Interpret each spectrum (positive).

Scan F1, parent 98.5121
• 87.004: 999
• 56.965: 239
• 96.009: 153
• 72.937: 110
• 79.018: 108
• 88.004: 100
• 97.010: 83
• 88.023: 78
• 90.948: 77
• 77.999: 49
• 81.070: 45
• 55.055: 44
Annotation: Not annotated. Eluted at 115 s.

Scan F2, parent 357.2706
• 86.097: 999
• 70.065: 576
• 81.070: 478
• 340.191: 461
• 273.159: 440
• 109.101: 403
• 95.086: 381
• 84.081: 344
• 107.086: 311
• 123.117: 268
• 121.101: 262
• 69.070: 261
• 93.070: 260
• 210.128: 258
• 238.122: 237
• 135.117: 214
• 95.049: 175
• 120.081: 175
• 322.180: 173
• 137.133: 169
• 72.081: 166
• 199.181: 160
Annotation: Fragments with one fitting formula: 137.133 C10H17+, 135.117 C10H15+, 123.117 C9H15+, 120.081 C8H10N+, 109.101 C8H13+, 107.086 C8H11+, 95.086 C7H11+, 93.070 C7H9+, 86.097 C5H12N+, 84.081 C5H10N+, 81.070 C6H9+, 72.081 C4H10N+, 70.065 C4H8N+, 69.070 C5H9+. Eluted at 199 s.

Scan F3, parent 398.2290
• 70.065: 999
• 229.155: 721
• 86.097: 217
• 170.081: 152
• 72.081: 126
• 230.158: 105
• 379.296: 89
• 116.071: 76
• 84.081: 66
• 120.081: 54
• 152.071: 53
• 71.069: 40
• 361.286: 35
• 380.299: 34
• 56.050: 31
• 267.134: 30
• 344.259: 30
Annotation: Tentative composition C19H32N3O6+. (p = 0.55). Eluted at 184 s.
Peak formulas, by exact mass: 229.155 C11H21N2O3+ (loss of C8H11NO3); 170.081 C8H12NO3+; 152.071 C8H10NO2+; 120.081 C8H10N+; 116.071 C5H10NO2+; 86.097 C5H12N+; 84.081 C5H10N+; 72.081 C4H10N+; 70.065 C4H8N+

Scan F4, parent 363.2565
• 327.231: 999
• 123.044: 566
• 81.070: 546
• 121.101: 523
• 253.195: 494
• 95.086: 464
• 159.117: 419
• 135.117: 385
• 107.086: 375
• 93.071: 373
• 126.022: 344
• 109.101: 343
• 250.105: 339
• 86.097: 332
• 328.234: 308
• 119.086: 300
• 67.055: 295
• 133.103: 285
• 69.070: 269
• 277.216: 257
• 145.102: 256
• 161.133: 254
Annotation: Fragments with one fitting formula: 161.133 C12H17+, 159.117 C12H15+, 145.102 C11H13+, 135.117 C10H15+, 119.086 C9H11+, 109.101 C8H13+, 107.086 C8H11+, 95.086 C7H11+, 93.071 C7H9+, 86.097 C5H12N+, 81.070 C6H9+, 69.070 C5H9+, 67.055 C5H7+. Eluted at 210 s.

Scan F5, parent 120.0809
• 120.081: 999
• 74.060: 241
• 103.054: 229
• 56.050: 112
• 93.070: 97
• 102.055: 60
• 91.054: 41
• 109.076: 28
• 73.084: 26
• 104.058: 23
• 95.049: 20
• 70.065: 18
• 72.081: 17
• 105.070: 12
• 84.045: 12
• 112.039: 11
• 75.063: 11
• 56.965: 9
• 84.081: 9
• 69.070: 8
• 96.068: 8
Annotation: Composition C8H10N+; not identified further. Possibly formed in the source. (p = 1.00). Eluted at 49 s.
Peak formulas, by exact mass: 120.081 C8H10N+ precursor; 103.054 C8H7+ (loss of NH3); 93.070 C7H9+ (loss of HCN); 91.054 C7H7+ (loss of CH3N); 70.065 C4H8N+ (loss of C4H2); 56.050 C3H6N+ (loss of C5H4)

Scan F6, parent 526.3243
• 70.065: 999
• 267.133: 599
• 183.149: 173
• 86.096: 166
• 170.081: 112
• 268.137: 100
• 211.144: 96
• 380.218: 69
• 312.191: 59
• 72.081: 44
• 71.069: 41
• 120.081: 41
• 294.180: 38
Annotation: Tentative composition C25H44N5O7+. (p = 0.69). Eluted at 193 s.
Peak formulas, by exact mass: 380.218 C19H30N3O5+ (loss of C6H14N2O2); 267.133 C13H19N2O4+; 211.144 C11H19N2O2+; 183.149 C10H19N2O+; 170.081 C8H12NO3+; 120.081 C8H10N+; 86.096 C5H12N+; 72.081 C4H10N+; 70.065 C4H8N+

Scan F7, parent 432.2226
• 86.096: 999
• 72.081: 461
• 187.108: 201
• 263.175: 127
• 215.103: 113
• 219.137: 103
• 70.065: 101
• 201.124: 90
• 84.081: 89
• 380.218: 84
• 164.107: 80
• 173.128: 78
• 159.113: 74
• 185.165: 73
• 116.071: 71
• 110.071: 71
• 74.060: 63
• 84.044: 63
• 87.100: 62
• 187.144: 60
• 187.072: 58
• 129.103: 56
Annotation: Fragments with one fitting formula: 116.071 C5H10NO2+, 86.096 C5H12N+, 84.081 C5H10N+, 84.044 C4H6NO+, 74.060 C3H8NO+, 72.081 C4H10N+, 70.065 C4H8N+. Eluted at 73 s.

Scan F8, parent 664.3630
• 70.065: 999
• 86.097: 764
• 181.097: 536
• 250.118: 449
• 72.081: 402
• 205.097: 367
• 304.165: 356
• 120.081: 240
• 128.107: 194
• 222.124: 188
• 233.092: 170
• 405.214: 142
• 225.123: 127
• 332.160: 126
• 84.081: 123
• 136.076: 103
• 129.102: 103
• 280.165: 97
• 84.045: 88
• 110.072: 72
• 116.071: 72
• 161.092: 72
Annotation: Tentative composition C35H54NO11+. This spectrum alone may not be enough to confirm it. (p = 0.56). Eluted at 187 s.
Peak formulas, by exact mass: 405.214 C19H33O9+

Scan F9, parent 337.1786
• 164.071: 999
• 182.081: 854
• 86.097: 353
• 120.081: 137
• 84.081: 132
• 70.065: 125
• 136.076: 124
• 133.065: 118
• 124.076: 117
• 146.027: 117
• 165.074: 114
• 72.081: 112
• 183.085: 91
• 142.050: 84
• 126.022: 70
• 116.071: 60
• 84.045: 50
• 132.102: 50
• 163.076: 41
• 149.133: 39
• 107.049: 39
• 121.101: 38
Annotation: Likely formula C17H24N2O5 ([M+H]+, ion C17H25N2O5+). (p = 0.85). Eluted at 161 s.
Peak formulas, by exact mass: 182.081 C9H12NO3+ (loss of C8H13NO2); 164.071 C9H10NO2+ (loss of C8H15NO3); 163.076 C10H11O2+ (loss of C7H14N2O3); 142.050 C6H8NO3+ (loss of C11H17NO2); 136.076 C8H10NO+; 133.065 C9H9O+; 132.102 C6H14NO2+; 124.076 C7H10NO+; 120.081 C8H10N+; 116.071 C5H10NO2+; 86.097 C5H12N+; 84.081 C5H10N+; 84.045 C4H6NO+; 72.081 C4H10N+; 70.065 C4H8N+

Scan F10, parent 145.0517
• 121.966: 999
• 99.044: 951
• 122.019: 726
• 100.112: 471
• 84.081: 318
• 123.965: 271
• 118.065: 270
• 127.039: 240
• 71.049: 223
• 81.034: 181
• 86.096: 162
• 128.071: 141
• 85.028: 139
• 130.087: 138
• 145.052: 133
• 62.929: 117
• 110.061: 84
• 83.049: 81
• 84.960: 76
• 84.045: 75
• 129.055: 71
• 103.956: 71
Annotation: Fragments with one fitting formula: 110.061 C6H8NO+, 84.081 C5H10N+, 84.045 C4H6NO+. Eluted at 173 s.

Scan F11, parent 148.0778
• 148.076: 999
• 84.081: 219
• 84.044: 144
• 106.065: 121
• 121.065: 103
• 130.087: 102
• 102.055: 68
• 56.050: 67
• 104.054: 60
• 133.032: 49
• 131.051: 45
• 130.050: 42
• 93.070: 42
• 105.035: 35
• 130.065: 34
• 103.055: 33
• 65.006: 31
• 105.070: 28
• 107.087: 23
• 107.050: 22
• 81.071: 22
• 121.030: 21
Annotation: Losses from the precursor: NH3 to 131.051, CH3NO to 103.055. Fragments with one fitting formula: 130.065 C9H8N+, 107.050 C7H7O+, 106.065 C7H8N+, 105.070 C8H9+, 103.055 C8H7+, 84.081 C5H10N+, 81.071 C6H9+, 56.050 C3H6N+. Eluted at 178 s.

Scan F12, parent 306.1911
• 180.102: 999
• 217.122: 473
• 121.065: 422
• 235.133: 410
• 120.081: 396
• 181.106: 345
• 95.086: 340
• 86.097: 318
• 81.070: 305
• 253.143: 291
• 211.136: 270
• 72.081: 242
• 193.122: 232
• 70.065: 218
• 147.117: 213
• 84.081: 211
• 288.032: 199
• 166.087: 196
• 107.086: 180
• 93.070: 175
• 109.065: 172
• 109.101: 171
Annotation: Composition C14H28NO6+; not identified further. (p = 0.99). Eluted at 169 s.
Peak formulas, by exact mass: 253.143 C14H21O4+ (loss of 2 H2O + NH3); 235.133 C14H19O3+ (loss of H9NO3); 217.122 C14H17O2+ (loss of H11NO4); 193.122 C12H17O2+ (loss of C2H11NO4); 166.087 C9H12NO2+ (loss of C5H16O4); 147.117 C11H15+ (loss of C3H13NO6); 121.065 C8H9O+ (loss of C6H19NO5); 109.101 C8H13+ (loss of C6H15NO6); 109.065 C7H9O+ (loss of C7H19NO5); 107.086 C8H11+ (loss of C6H17NO6); 95.086 C7H11+; 93.070 C7H9+; 81.070 C6H9+

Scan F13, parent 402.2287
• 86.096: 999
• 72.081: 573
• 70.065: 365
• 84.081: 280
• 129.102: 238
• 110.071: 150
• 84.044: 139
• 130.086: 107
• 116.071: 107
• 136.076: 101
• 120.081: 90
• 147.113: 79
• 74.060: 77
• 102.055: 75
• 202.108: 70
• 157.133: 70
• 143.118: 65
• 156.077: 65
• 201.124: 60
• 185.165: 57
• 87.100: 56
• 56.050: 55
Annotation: Fragments with one fitting formula: 120.081 C8H10N+, 116.071 C5H10NO2+, 102.055 C4H8NO2+, 86.096 C5H12N+, 84.081 C5H10N+, 84.044 C4H6NO+, 74.060 C3H8NO+, 72.081 C4H10N+, 70.065 C4H8N+, 56.050 C3H6N+. Eluted at 109 s.

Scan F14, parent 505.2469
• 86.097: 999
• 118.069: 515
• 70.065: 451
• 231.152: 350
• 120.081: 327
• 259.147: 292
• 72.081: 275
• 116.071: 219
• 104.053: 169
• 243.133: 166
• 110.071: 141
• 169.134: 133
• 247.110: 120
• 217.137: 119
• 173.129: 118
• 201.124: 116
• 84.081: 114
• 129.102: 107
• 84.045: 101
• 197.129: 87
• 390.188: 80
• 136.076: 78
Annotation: Fragments with one fitting formula: 120.081 C8H10N+, 116.071 C5H10NO2+, 86.097 C5H12N+, 84.081 C5H10N+, 84.045 C4H6NO+, 72.081 C4H10N+, 70.065 C4H8N+. Eluted at 158 s.

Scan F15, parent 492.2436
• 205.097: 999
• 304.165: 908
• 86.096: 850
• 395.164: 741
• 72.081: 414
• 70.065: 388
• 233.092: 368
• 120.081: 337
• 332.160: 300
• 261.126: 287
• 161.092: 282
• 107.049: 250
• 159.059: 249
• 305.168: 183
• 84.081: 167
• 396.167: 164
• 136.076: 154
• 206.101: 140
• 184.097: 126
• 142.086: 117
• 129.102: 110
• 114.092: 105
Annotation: Tentative composition C23H34N5O7+. (p = 0.53). Eluted at 147 s.
Peak formulas, by exact mass: 395.164 C22H23N2O5+ (loss of CH11N3O2); 332.160 C17H22N3O4+ (loss of C6H12N2O3); 304.165 C16H22N3O3+ (loss of C7H12N2O4); 233.092 C12H13N2O3+; 205.097 C11H13N2O2+; 184.097 C9H14NO3+; 161.092 C6H13N2O3+; 142.086 C7H12NO2+; 136.076 C8H10NO+; 129.102 C6H13N2O+; 120.081 C8H10N+; 114.092 C6H12NO+; 107.049 C7H7O+; 86.096 C5H12N+; 84.081 C5H10N+; 72.081 C4H10N+; 70.065 C4H8N+

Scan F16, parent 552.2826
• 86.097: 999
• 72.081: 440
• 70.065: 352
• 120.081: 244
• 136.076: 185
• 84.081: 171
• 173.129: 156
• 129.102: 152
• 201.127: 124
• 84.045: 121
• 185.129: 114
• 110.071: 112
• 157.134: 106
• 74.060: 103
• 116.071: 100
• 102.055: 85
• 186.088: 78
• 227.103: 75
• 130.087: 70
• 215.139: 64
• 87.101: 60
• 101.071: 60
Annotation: Fragments with one fitting formula: 120.081 C8H10N+, 116.071 C5H10NO2+, 102.055 C4H8NO2+, 101.071 C4H9N2O+, 86.097 C5H12N+, 84.081 C5H10N+, 84.045 C4H6NO+, 74.060 C3H8NO+, 72.081 C4H10N+, 70.065 C4H8N+. Eluted at 147 s.

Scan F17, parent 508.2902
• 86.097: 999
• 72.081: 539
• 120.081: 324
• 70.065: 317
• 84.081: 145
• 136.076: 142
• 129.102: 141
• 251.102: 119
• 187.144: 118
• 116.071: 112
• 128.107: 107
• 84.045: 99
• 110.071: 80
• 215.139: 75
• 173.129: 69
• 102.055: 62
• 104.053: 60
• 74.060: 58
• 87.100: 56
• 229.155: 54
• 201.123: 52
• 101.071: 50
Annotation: Fragments with one fitting formula: 120.081 C8H10N+, 116.071 C5H10NO2+, 102.055 C4H8NO2+, 101.071 C4H9N2O+, 86.097 C5H12N+, 84.081 C5H10N+, 84.045 C4H6NO+, 74.060 C3H8NO+, 72.081 C4H10N+, 70.065 C4H8N+. Eluted at 146 s.

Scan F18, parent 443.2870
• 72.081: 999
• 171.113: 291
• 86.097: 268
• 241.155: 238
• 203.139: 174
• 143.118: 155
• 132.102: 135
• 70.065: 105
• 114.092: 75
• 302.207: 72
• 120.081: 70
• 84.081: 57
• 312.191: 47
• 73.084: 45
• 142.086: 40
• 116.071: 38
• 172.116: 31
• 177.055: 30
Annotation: Fragments with one fitting formula: 120.081 C8H10N+, 86.097 C5H12N+, 84.081 C5H10N+, 72.081 C4H10N+, 70.065 C4H8N+. Eluted at 189 s.

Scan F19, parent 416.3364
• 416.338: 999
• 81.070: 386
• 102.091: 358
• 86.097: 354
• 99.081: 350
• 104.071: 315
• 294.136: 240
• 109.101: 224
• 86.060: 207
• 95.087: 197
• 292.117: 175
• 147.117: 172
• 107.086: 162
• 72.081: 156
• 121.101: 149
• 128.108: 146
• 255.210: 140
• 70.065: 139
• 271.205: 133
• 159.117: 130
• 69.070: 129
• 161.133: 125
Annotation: Fragments with one fitting formula: 161.133 C12H17+, 159.117 C12H15+, 147.117 C11H15+, 109.101 C8H13+, 107.086 C8H11+, 104.071 C4H10NO2+, 95.087 C7H11+, 86.097 C5H12N+, 86.060 C4H8NO+, 81.070 C6H9+, 72.081 C4H10N+, 70.065 C4H8N+, 69.070 C5H9+. Candidate ion formulas, none certain: C23H46NO5+ (score 0.34, explains 82%). Eluted at 210 s.

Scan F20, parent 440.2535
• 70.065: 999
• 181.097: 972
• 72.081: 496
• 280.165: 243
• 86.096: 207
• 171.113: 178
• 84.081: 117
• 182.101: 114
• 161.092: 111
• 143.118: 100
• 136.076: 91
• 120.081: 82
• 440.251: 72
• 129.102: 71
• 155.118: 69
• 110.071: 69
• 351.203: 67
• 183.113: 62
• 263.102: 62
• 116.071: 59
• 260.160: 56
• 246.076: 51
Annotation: Fragments with one fitting formula: 120.081 C8H10N+, 116.071 C5H10NO2+, 86.096 C5H12N+, 84.081 C5H10N+, 72.081 C4H10N+, 70.065 C4H8N+. Candidate ion formulas, none certain: C25H34N3O4+ (score 0.32, explains 93%). Eluted at 96 s.

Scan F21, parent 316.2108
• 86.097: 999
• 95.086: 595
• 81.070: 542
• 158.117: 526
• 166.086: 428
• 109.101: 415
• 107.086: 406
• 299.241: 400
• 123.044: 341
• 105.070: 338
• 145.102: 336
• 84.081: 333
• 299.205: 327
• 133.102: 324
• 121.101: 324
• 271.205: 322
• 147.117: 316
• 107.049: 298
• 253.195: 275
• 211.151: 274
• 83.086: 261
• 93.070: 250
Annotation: Fragments with one fitting formula: 147.117 C11H15+, 145.102 C11H13+, 133.102 C10H13+, 109.101 C8H13+, 107.086 C8H11+, 105.070 C8H9+, 95.086 C7H11+, 93.070 C7H9+, 86.097 C5H12N+, 84.081 C5H10N+, 83.086 C6H11+, 81.070 C6H9+. Candidate ion formulas, none certain: C16H30NO5+ (score 0.22, explains 78%). Eluted at 196 s.

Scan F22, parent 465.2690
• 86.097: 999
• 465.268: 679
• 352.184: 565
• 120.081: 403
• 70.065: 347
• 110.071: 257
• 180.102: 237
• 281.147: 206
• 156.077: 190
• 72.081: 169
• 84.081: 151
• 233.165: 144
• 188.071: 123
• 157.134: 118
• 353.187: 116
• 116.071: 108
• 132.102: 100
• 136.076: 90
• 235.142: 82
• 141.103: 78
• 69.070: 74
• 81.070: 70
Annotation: Fragments with one fitting formula: 120.081 C8H10N+, 116.071 C5H10NO2+, 86.097 C5H12N+, 84.081 C5H10N+, 81.070 C6H9+, 72.081 C4H10N+, 70.065 C4H8N+, 69.070 C5H9+. Eluted at 190 s.

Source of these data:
Organism: Mus musculus
Instrument: Q-Exactive
Preparation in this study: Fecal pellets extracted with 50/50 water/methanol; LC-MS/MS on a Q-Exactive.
Medium: high-fat diet
Treatment: room air control
Setting: On counter
Genotype: LDLR knockout
Dose: 8 weeks
Extract: 50/50 water/methanol
Time: collection 1
Latitude and longitude as deposited: 32.84 N, 117.26 W
Material: feces
Cage: 4
Project: Mouse Fecal Metabolites
Repository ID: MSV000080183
